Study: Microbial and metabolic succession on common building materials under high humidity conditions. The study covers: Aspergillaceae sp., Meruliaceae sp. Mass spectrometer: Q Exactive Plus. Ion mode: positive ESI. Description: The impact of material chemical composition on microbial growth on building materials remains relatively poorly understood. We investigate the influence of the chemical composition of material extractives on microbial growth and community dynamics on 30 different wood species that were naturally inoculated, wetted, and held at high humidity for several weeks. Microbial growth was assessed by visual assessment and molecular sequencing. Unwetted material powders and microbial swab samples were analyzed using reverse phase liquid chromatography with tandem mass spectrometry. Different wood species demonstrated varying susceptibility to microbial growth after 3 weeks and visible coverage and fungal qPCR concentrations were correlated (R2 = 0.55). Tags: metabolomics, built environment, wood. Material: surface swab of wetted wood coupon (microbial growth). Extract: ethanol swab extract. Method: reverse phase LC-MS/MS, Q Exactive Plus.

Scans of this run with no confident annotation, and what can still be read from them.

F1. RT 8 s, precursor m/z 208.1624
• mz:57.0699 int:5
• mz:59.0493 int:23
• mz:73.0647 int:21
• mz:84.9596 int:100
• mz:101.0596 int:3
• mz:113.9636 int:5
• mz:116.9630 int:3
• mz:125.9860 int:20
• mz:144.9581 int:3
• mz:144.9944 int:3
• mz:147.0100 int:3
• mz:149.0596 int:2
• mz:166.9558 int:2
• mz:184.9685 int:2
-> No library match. Formula: undetermined.

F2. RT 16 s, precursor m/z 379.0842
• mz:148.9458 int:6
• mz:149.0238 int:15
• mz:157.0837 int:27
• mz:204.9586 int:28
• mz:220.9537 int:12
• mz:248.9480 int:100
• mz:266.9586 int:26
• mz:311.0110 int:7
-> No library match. Tentative formulas, best first: C12H20NaO12+ (score 0.81, explains 87%). Top candidate: [M+Na]+ of C12H20O12.

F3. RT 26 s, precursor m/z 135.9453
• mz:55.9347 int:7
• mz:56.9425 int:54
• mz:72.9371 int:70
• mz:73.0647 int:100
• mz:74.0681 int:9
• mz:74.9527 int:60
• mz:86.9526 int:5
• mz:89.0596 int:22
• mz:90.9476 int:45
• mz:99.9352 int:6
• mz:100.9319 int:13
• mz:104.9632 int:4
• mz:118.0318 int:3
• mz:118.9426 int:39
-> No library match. Formula: undetermined.

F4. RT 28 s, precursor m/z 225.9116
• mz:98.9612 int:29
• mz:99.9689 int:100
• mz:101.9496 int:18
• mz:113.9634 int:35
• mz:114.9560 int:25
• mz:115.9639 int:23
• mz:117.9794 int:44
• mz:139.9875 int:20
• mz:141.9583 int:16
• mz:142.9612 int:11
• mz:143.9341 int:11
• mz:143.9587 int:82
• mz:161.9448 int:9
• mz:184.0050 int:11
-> Likely inorganic or metal-containing ion. (p = 0.80)

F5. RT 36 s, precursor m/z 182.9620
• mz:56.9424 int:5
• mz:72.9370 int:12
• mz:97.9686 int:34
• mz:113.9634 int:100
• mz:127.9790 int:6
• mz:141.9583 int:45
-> Likely inorganic or metal-containing ion. (p = 0.80)

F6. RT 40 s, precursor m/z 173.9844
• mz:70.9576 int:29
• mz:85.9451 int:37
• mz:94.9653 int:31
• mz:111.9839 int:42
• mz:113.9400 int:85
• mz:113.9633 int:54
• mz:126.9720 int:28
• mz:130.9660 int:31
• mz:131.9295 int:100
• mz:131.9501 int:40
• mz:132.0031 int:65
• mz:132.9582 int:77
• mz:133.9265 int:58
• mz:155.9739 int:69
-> Likely inorganic or metal-containing ion. (p = 0.80)

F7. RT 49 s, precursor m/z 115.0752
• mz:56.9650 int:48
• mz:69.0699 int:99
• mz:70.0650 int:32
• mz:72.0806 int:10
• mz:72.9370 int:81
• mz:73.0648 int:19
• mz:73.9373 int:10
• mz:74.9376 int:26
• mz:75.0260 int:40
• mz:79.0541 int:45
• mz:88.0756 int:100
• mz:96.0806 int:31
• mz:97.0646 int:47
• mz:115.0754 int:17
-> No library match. Formula: undetermined. Neutral losses: H2O to 97.0646, 2 H2O to 79.0541, C2H2O to 73.0648, CH2O2 to 69.0699. Low-mass fragments fit 97.0646 C6H9O+, 70.0650 C4H8N+, 69.0699 C5H9+. Often a marker: 70.0650 (proline immonium); isomers are possible.

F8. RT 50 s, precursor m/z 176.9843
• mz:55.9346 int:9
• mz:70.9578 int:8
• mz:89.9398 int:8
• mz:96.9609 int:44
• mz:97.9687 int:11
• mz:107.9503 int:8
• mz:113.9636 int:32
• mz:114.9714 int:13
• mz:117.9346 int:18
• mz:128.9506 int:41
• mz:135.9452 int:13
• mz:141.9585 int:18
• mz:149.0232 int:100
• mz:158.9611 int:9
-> Likely inorganic or metal-containing ion. (p = 0.80)

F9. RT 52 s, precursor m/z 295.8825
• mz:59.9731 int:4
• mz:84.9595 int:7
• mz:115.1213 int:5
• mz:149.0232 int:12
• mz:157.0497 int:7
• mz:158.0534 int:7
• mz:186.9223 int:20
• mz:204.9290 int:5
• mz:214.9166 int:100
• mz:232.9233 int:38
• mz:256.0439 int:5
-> Likely inorganic or metal-containing ion. (p = 0.80)

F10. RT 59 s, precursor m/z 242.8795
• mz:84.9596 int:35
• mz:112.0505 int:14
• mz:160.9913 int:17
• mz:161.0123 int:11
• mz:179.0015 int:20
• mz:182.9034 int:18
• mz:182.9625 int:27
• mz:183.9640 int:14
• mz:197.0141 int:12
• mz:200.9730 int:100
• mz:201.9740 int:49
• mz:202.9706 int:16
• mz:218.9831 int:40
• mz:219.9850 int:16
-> Likely inorganic or metal-containing ion. (p = 0.80)

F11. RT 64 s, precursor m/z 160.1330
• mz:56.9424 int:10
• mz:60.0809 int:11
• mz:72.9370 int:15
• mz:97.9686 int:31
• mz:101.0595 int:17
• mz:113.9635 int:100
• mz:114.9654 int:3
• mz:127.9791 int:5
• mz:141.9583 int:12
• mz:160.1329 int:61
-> Ion formula probably C8H18NO2+. Much of the strong signal is not assigned to this ion.

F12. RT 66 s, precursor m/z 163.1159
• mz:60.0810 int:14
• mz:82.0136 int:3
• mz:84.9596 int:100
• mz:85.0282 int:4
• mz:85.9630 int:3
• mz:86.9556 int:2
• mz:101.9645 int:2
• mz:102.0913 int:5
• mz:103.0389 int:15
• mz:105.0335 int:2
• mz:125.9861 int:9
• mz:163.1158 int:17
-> Ion formula C7H16NO3+; adduct and structure open. What was isolated is the M+1 isotope of that ion.

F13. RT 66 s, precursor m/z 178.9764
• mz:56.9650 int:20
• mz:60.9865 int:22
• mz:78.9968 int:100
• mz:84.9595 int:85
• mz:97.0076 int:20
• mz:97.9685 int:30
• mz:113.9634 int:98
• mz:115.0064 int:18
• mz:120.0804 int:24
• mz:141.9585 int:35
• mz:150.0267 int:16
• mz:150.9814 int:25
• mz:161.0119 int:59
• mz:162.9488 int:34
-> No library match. Formula: undetermined. Neutral losses: CO to 150.9814.

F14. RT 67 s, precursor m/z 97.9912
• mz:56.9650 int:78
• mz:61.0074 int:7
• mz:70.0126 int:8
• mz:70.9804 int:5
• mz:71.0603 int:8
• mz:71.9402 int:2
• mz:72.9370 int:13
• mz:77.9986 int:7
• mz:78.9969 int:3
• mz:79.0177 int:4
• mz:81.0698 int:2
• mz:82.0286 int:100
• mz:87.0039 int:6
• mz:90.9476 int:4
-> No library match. Formula: undetermined.

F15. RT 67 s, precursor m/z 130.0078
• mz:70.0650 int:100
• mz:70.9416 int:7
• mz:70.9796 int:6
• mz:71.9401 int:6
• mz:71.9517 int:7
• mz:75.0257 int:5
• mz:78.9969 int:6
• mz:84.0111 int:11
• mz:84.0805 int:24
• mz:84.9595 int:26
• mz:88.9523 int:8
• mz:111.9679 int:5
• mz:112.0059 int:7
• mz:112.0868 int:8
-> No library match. Formula: undetermined.
